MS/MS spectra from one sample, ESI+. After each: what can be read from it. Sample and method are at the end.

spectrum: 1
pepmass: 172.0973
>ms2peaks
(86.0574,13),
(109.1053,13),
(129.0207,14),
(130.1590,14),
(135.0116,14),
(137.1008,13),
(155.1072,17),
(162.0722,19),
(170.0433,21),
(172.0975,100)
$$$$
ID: Best ion formula, uncertain: C8H14NO3+. Some main peaks are unassigned, so the spectrum may be mixed. Retention 167 s.

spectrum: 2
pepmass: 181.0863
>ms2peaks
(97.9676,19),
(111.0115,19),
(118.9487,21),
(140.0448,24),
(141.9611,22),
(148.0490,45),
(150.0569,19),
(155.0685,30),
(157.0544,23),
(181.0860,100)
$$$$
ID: Best ion formula, uncertain: C10H13O3+. Some main peaks are unassigned, so the spectrum may be mixed. Retention 168 s.

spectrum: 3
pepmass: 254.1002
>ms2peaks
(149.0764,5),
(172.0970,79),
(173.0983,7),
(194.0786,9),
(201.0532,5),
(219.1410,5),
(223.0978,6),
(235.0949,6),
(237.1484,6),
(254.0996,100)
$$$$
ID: Best ion formula, uncertain: C10H17NNaO5+. Confidence 0.64. Retention 168 s.
Structure candidates for C10H17NO5 [M+Na]+, most likely first: 2-[acetyl(2-acetyloxyethyl)amino]ethyl acetate, CC(=O)OCCN(CCOC(C)=O)C(C)=O: 0.38; something else: 0.62
Peak assignments: 172.0970 = C8H14NO3+ loss of C2H3NaO2; 194.0786 = C8H13NNaO3+ loss of C2H4O2; 254.0996 = precursor

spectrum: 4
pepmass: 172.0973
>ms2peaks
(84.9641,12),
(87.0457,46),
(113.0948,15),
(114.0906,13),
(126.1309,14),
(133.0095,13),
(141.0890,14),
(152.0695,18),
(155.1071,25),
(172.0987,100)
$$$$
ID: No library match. No confident formula. Retention 168 s.

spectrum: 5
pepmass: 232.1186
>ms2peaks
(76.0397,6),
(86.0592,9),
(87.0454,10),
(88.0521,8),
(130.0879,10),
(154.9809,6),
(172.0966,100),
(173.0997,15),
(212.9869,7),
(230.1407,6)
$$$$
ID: Ion C10H18NO5+, likely [M+H]+ of C10H17NO5; structure open. Confidence 0.81. Retention 170 s.
Peak assignments: 76.0397 = C2H6NO2+; 86.0592 = C4H8NO+; 172.0966 = C8H14NO3+ loss of C2H4O2

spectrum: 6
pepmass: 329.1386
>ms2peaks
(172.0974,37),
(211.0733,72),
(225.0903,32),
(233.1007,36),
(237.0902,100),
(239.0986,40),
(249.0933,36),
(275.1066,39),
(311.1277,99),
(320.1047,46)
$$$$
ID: Ion C19H21O5+, likely [M+H]+ of C19H20O5; structure open. Some main peaks are unassigned, so the spectrum may be mixed. Retention 170 s.

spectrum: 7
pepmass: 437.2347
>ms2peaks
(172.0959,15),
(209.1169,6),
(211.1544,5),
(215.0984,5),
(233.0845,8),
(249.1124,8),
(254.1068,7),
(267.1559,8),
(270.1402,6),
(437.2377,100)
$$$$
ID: Best ion formula, uncertain: C18H38NaO10+. Another ion of the same compound would help confirm this. Retention 171 s.

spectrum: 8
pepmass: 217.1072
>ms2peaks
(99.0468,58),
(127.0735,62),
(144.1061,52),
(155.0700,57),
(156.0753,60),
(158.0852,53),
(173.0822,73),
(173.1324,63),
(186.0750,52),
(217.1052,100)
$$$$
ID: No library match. No confident formula. Retention 171 s.

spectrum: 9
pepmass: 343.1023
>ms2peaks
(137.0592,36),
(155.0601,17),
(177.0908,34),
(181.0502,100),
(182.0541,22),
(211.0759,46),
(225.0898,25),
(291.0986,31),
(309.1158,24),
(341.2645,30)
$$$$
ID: Best ion formula, uncertain: C15H19O9+. This scan alone may not settle the call. Some main peaks are unassigned, so the spectrum may be mixed. Retention 172 s.

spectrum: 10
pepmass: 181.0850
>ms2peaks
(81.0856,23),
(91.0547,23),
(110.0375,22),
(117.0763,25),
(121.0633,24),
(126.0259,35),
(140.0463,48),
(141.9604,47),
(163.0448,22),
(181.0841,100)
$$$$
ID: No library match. No confident formula. Neutral losses: C2H4O2 to 121.0633. Fragments with one fitting formula: 91.0547 C7H7+. Retention 172 s.

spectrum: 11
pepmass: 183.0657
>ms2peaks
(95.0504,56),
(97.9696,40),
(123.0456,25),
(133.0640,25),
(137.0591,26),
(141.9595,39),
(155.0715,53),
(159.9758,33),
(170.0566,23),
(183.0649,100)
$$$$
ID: Ion formula C9H11O4+; adduct and structure open. This scan alone may not settle the call. Retention 172 s.

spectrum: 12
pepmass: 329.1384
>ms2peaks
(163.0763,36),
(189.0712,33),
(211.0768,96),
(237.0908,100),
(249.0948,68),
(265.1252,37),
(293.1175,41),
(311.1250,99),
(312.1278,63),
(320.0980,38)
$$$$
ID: Ion C19H21O5+, likely [M+H]+ of C19H20O5; structure open. Some main peaks are unassigned, so the spectrum may be mixed. Retention 173 s.

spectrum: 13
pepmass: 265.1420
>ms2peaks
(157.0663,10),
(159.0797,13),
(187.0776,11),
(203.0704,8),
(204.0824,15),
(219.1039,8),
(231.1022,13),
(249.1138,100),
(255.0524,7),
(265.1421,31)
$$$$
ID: Ion formula C15H21O4+; adduct and structure open. This scan alone may not settle the call. Confidence 0.92. Retention 173 s.
Peak assignments: 159.0797 = C11H11O+; 203.0704 = C12H11O3+ loss of C3H10O; 231.1022 = C14H15O3+ loss of CH6O; 249.1138 = C14H17O4+ loss of CH4; 265.1421 = precursor

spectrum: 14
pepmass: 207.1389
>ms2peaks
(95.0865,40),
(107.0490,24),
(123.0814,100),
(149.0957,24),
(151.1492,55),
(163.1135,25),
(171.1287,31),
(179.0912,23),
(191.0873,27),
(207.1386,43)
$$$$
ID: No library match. Tentative formulas, best first: C13H19O2+ (37% of fragment height). Fragments with one fitting formula: 151.1492 C11H19+, 123.0814 C8H11O+, 95.0865 C7H11+. Retention 174 s.

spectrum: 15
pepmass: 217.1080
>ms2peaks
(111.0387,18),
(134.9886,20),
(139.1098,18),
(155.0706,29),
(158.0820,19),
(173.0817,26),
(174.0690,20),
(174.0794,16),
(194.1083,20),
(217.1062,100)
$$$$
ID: Best ion formula, uncertain: C10H17O5+. This scan alone may not settle the call. Some main peaks are unassigned, so the spectrum may be mixed. Retention 174 s.

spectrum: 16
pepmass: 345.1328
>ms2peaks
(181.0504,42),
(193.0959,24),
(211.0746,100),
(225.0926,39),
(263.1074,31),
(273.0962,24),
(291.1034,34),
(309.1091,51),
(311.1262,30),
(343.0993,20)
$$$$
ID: Best ion formula, uncertain: C19H21O6+. Some main peaks are unassigned, so the spectrum may be mixed. Retention 174 s.

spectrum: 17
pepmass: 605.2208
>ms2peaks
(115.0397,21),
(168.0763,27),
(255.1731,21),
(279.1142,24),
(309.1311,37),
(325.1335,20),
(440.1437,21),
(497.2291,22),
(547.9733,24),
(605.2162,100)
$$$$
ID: Tentatively Lyoniresinol 9'-glucoside, COc1cc(C2c3c(cc(OC)c(O)c3OC)CC(CO)C2COC2OC(CO)C(O)C(O)C2O)cc(OC)c1O or a related isomer (C28H38O13, [M+Na]+). This scan alone may not settle the call. Confidence 0.67. Retention 174 s.
Structure candidates for C28H38O13 [M+Na]+, most likely first: Lyoniresinol 9'-glucoside, COc1cc(C2c3c(cc(OC)c(O)c3OC)CC(CO)C2COC2OC(CO)C(O)C(O)C2O)cc(OC)c1O: 0.67; Lyoniresinol 9-glucoside, COc1cc(C2c3c(cc(OC)c(O)c3OC)CC(COC3OC(CO)C(O)C(O)C3O)C2CO)cc(OC)c1O: 0.16; something else: 0.17
Peak assignments: 115.0397 = C5H7O3+; 309.1311 = C14H22NaO6+; 440.1437 = C22H25NaO8+•; 605.2162 = precursor

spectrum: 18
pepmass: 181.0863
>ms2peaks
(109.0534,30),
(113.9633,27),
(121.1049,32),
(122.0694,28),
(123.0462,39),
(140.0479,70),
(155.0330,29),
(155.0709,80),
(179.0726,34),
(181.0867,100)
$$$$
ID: Ion C10H13O3+, likely [M+H]+ of C10H12O3; structure open. Retention 175 s.

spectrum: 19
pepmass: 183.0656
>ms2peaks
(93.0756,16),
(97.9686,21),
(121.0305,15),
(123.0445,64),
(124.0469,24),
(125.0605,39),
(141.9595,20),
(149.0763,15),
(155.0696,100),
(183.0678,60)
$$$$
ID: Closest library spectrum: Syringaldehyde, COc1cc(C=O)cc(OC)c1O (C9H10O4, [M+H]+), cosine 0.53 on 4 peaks; too weak to name it. Tentative formulas, best first: C9H11O4+ (31% of fragment height). If right, neutral C9H10O4, [M+H]+. If C9H11O4+: main product ions: 155.0696 C8H11O3+, 125.0605 C7H9O2+, 123.0445 C7H7O2+. Neutral losses: CO to 155.0696, C2H4O2 to 123.0445. Retention 175 s.

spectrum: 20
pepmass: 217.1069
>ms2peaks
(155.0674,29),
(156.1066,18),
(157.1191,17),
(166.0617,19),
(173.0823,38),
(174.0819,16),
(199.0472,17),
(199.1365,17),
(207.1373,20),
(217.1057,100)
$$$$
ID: Best ion formula, uncertain: C10H17O5+. This scan alone may not settle the call. Some main peaks are unassigned, so the spectrum may be mixed. Retention 175 s.

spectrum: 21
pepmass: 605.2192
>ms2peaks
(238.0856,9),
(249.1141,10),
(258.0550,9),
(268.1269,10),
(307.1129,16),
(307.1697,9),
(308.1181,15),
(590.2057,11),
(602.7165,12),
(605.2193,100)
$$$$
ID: Best ion formula, uncertain: C28H38NaO13+. This scan alone may not settle the call. Retention 176 s.

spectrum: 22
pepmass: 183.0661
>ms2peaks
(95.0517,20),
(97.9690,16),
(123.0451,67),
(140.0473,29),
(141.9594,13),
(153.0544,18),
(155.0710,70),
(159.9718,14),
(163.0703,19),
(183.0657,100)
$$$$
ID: Ion formula C9H11O4+; adduct and structure open. Retention 177 s.

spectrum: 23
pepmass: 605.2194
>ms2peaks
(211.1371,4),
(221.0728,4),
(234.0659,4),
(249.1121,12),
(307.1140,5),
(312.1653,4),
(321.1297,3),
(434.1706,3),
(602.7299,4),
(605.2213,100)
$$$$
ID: Best ion formula, uncertain: C28H38NaO13+. This scan alone may not settle the call. Retention 177 s.

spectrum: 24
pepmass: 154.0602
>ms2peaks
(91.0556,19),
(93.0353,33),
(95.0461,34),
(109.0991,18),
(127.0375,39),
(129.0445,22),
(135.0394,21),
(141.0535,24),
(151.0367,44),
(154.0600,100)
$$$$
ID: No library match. No confident formula. Retention 178 s.

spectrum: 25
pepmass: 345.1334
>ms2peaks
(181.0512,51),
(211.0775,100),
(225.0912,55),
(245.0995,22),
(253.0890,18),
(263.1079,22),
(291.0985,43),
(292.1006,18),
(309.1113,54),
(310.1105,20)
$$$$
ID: Best ion formula, uncertain: C19H21O6+. This scan alone may not settle the call. Retention 179 s.

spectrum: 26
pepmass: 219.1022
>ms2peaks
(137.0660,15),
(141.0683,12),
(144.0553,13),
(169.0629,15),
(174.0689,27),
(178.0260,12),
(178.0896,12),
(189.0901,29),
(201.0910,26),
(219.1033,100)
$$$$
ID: Ion formula C13H15O3+; adduct and structure open. Retention 180 s.

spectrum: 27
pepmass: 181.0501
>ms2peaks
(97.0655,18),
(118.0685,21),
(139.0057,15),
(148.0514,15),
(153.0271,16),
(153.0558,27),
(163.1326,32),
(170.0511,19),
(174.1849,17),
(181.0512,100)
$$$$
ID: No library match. No confident formula. Neutral losses: CO to 153.0558. Retention 181 s.

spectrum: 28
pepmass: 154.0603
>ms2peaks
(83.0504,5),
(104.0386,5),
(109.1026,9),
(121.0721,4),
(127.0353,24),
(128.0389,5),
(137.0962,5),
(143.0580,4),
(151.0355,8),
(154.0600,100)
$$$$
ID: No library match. No confident formula. Retention 182 s.

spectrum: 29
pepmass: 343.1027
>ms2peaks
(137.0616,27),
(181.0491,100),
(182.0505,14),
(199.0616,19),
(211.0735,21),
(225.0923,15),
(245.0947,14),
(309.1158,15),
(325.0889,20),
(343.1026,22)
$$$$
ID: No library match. No confident formula. Neutral losses: H2S to 309.1158, C6H10O5 to 181.0491. Retention 182 s.

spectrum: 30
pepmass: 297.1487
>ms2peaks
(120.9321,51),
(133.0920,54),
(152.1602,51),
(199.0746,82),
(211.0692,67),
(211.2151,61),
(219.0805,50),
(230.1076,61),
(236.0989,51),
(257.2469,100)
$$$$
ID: Ion formula C19H21O3+; adduct and structure open. This scan alone may not settle the call. Some main peaks are unassigned, so the spectrum may be mixed. Retention 186 s.

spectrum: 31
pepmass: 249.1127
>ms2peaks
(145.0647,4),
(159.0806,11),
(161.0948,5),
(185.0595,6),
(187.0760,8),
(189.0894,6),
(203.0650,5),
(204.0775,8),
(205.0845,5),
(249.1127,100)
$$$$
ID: Ion formula C14H17O4+; adduct and structure open. Retention 186 s.

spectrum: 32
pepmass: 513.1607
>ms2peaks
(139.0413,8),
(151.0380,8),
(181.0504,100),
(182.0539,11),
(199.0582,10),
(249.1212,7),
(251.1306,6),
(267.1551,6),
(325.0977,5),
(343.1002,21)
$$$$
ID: Ion C23H29O13+, likely [M+H]+ of C23H28O13; structure open. Likely class: Tannins. Confidence 0.79. Retention 187 s.
Structure candidates for C23H28O13 [M+H]+, most likely first: COc1cc(C(=O)OCC2OC(Oc3cc(O)c(OC)c(OC)c3)C(O)C(O)C2O)cc(OC)c1O: 0.16; COc1cc(O)cc(OC)c1OC1OC(COC(=O)c2c(OC)cc(O)cc2OC)C(O)C(O)C1O: 0.15; COc1cc(C(=O)OCC2OC(Oc3c(OC)cc(O)cc3OC)C(O)C(O)C2O)cc(OC)c1O: 0.05; something else: 0.64
Peak assignments: 151.0380 = C8H7O3+; 181.0504 = C9H9O4+; 343.1002 = C15H19O9+

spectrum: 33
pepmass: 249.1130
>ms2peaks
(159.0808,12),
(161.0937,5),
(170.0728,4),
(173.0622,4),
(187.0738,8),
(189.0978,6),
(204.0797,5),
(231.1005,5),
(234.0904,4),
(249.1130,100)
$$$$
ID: Ion formula C14H17O4+; adduct and structure open. Retention 189 s.

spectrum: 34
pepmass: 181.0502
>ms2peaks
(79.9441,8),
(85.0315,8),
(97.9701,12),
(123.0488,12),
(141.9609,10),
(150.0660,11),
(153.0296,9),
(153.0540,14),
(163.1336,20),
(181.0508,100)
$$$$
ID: Best ion formula, uncertain: C9H9O4+. Retention 189 s.

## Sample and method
Organism or sample type: Homo sapiens
Instrument: maXis
Study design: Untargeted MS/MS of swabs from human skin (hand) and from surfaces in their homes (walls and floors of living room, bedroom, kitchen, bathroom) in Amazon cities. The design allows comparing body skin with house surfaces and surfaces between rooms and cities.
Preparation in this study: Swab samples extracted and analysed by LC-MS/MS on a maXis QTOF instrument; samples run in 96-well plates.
Material: skin of right hand
Data set: Amazon skin and environmental samples
Repository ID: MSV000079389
